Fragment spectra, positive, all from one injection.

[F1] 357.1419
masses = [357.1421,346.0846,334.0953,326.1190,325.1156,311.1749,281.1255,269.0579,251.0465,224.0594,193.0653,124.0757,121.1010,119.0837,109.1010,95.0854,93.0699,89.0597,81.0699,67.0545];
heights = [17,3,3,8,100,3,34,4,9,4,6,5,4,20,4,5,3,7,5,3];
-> Fragment formulas: 325.1156 C16H18N2NaO4+, 281.1255 C15H18N2NaO2+, 193.0653 C14H9O+. Ion C17H22N2NaO5+, likely [M+Na]+ of C17H22N2O5; structure open. Confidence 0.74. Observed at 3.5 min.

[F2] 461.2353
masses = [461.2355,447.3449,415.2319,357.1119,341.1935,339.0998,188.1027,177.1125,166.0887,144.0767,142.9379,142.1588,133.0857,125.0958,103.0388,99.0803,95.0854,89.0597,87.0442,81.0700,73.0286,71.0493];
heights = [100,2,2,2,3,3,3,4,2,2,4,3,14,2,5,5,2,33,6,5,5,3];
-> Ion C20H38NaO10+, likely [M+Na]+ of C20H38O10; structure open. Another ion of the same compound would help confirm this. Confidence 0.90. Observed at 3.6 min.

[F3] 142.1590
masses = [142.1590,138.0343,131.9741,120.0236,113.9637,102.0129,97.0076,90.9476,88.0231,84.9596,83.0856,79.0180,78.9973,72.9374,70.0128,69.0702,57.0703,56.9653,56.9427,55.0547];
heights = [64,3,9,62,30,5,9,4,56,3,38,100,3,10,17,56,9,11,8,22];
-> Fragments: 83.0856 C6H11+, 69.0702 C5H9+, 57.0703 C4H9+, 55.0547 C4H7+. The ion is C9H20N+. Much of the strong signal is not assigned to this ion. Observed at 3.6 min.

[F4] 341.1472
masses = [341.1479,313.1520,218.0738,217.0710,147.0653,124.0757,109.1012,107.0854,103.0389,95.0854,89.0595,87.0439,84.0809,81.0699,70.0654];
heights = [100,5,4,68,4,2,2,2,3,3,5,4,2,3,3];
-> Best ion formula, uncertain: C17H22N2NaO4+. This scan alone may not settle the call. Confidence 0.81. Observed at 3.6 min.

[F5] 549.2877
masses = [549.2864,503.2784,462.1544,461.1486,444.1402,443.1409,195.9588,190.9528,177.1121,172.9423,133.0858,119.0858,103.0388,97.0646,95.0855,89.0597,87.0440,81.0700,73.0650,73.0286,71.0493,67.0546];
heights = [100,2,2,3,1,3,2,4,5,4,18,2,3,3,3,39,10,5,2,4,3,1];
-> Tentatively O=C(CCCCCCC(=O)OCCOCCOCCOCCO)OCCOCCOCCOCCO (C24H46O12, [M+Na]+). Another ion of the same compound would help confirm this. Confidence 0.52. Observed at 3.7 min.

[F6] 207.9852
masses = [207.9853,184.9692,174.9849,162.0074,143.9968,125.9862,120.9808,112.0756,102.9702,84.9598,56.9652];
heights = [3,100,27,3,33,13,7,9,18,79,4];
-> Reads as inorganic or metal-containing ion. Confidence 0.80. Observed at 3.8 min.

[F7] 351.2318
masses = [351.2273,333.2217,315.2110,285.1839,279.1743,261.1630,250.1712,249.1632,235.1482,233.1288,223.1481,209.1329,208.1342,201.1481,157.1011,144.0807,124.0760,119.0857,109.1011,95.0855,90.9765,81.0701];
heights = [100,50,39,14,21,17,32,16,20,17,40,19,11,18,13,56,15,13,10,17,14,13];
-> Losses from the precursor: H2O to 333.2217, 2 H2O to 315.2110. Low-mass fragments fit 157.1011 C12H13+, 144.0807 C10H10N+, 124.0760 C7H10NO+, 119.0857 C9H11+, 109.1011 C8H13+, 95.0855 C7H11+, 81.0701 C6H9+. Observed at 3.8 min.

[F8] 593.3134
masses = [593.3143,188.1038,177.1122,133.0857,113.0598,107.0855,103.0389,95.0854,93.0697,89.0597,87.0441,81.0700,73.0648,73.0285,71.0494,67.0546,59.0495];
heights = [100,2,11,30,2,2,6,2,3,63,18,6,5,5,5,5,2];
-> Ion C26H50NaO13+, likely [M+Na]+ of C26H50O13; structure open. Another ion of the same compound would help confirm this. Confidence 0.81. Observed at 3.8 min.

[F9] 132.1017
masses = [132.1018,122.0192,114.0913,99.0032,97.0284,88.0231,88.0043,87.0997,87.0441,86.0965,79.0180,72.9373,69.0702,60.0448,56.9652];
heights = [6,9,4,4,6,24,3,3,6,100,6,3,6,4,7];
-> Peaks explained: 87.0441 C4H7O2+, 86.0965 C5H12N+, 69.0702 C5H9+. Tentatively Leucine, CC(C)CC(N)C(=O)O or a related isomer (C6H13NO2, [M+H]+). Confidence 0.50. Observed at 3.9 min.
Chance of each structure for C6H13NO2 [M+H]+: Leucine, CC(C)CC(N)C(=O)O (0.50); Isoleucine, CCC(C)C(N)C(=O)O (0.08); Norleucine, CCCCC(N)C(=O)O (0.03); something else (0.39)

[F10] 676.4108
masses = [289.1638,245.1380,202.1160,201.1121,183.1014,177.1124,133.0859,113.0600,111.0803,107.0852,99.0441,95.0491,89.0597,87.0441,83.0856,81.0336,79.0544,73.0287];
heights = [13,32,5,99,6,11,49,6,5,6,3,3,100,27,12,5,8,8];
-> Fragment formulas: 201.1121 C10H17O4+, 89.0597 C4H9O2+. Ion C30H62NO15+, likely [M+NH4]+ of C30H58O15; structure open. Confidence 0.89. Observed at 3.9 min.
Chance of each structure for C30H58O15 [M+NH4]+: O=C(O)CCCCCCC(=O)OCCOCCOCCOCCOCCOCCOCCOCCOCCOCCOCCO (in silico) (0.07); O=C(CCCCCCC(=O)OCCOCCOCCOCCOCCOCCO)OCCOCCOCCOCCOCCO (in silico) (0.04); something else (0.89)

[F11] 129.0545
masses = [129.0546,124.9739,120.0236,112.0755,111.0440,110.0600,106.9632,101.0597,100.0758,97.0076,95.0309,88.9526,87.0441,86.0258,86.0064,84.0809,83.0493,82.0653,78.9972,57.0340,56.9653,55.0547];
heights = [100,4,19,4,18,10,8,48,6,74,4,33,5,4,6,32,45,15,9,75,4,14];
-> Losses from the precursor: H2O to 111.0440, CO to 101.0597, CH2O2 to 83.0493, C2H2O3 to 55.0547. Low-mass fragments fit 111.0440 C6H7O2+, 101.0597 C5H9O2+, 87.0441 C4H7O2+, 83.0493 C5H7O+, 57.0340 C3H5O+, 55.0547 C4H7+. Observed at 3.9 min.

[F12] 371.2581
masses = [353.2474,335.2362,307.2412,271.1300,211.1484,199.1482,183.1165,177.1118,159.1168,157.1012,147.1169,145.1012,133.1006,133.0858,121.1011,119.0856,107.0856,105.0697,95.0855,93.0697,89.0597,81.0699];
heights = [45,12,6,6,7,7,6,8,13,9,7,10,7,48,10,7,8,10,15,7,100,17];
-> Main product ions: 353.2474 C24H33O2+, 95.0855 C7H11+, 81.0699 C6H9+. Ion C24H35O3+, likely [M+H-2H2O]+ of C24H38O5; structure open. Confidence 0.83. Observed at 3.9 min.

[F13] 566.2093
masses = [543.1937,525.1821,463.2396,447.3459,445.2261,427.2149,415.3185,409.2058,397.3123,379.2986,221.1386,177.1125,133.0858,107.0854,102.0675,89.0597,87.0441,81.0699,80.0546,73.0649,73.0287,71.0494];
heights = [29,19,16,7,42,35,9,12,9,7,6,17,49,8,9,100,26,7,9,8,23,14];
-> Low-mass fragments fit 107.0854 C8H11+, 89.0597 C4H9O2+, 87.0441 C4H7O2+, 81.0699 C6H9+, 73.0649 C4H9O+, 73.0287 C3H5O2+, 71.0494 C4H7O+. Often a marker: 89.0597 (polyethylene glycol unit); isomers are possible. Observed at 3.9 min.

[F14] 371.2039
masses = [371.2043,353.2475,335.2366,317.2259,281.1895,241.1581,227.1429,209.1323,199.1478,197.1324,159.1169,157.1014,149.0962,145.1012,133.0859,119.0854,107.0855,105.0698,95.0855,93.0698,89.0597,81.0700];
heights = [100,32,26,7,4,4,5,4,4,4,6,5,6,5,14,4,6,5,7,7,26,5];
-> Low-mass fragments fit 159.1169 C12H15+, 149.0962 C10H13O+, 145.1012 C11H13+, 107.0855 C8H11+, 95.0855 C7H11+, 93.0698 C7H9+, 89.0597 C4H9O2+, 81.0700 C6H9+. Often a marker: 89.0597 (polyethylene glycol unit); isomers are possible. Observed at 4.0 min.

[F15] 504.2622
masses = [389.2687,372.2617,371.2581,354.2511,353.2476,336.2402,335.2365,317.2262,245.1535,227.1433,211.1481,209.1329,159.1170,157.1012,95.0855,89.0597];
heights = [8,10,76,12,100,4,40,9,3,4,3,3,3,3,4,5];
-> Best ion formula, uncertain: C24H42NO8S+. This scan alone may not settle the call. Observed at 4.0 min.

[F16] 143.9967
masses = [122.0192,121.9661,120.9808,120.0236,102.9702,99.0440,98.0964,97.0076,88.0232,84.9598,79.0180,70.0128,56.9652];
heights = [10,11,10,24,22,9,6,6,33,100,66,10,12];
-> Reads as inorganic or metal-containing ion. This scan alone may not settle the call. Confidence 0.78. Observed at 4.0 min.

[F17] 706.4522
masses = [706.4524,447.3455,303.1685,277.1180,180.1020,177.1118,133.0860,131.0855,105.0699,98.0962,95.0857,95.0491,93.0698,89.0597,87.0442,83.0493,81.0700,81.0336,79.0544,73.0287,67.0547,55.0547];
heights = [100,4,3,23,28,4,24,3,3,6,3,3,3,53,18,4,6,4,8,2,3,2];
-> Ranked ion formulas (unconfirmed): C39H64NO10+, score 0.72. If C39H64NO10+: peaks explained: 447.3455 C28H47O4+, 180.1020 C10H14NO2+, 87.0442 C4H7O2+, 83.0493 C5H7O+, 81.0700 C6H9+, 79.0544 C6H7+. Observed at 4.0 min.

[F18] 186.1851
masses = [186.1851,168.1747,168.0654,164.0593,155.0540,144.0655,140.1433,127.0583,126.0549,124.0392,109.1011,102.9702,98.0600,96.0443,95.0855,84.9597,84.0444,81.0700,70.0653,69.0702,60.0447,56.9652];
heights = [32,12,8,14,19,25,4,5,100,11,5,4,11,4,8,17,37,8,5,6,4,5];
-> Fragment formulas: 168.1747 C11H22N+, 95.0855 C7H11+, 81.0700 C6H9+. Best ion formula, uncertain: C11H24NO+. Much of the strong signal is not assigned to this ion. Observed at 4.0 min.

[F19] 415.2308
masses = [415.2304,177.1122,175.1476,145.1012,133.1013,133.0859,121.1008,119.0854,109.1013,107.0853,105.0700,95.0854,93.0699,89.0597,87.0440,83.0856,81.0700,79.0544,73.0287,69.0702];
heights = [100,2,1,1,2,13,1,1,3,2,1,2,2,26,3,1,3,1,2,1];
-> Best ion formula, uncertain: C19H36NaO8+. Another ion of the same compound would help confirm this. Confidence 0.77. Observed at 4.1 min.

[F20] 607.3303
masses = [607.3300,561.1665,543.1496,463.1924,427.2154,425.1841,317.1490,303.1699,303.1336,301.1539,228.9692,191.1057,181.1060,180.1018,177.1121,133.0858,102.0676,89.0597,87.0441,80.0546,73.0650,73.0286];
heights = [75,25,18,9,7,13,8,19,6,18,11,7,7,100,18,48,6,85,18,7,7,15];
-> Best ion formula, uncertain: C29H51O13+. This scan alone may not settle the call. Observed at 4.1 min.

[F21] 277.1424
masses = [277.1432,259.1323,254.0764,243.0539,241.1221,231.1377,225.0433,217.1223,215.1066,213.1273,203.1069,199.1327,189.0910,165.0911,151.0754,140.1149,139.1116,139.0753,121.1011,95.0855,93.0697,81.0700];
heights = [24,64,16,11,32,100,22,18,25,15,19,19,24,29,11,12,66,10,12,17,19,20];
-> Fragments: 231.1377 C15H19O2+, 139.1116 C9H15O+. Ion C16H21O4+, likely [M+H]+ of C16H20O4; structure open. Confidence 0.80. Observed at 4.1 min.
Chance of each structure: CC1=C(C)C(=O)C(CCC2(C)CCC(=O)O2)=C(C)C1=O as [M+H]+ (0.21); CC(=CCC1=C(C)C(=O)C(C)=C(C)C1=O)CCC(=O)O as [M+H]+ (0.16); Tocopheronic acid, CC1=C(C)C(=O)C(CCC(C)(O)CCC(=O)O)=C(C)C1=O as [M+H-H2O]+ (0.07); something else (0.56)

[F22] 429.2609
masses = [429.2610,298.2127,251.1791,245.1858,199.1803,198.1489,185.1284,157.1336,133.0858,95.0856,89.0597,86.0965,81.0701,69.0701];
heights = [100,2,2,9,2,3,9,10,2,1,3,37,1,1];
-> Ranked ion formulas (unconfirmed): C22H33N6O3+, score 0.22. Low-mass fragments fit 157.1336 C8H17N2O+, 89.0597 C4H9O2+, 86.0965 C5H12N+. Often a marker: 86.0965 (leucine or isoleucine immonium); isomers are possible. Observed at 4.1 min.

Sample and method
Source: Homo sapiens
Instrument: Q Exactive
Study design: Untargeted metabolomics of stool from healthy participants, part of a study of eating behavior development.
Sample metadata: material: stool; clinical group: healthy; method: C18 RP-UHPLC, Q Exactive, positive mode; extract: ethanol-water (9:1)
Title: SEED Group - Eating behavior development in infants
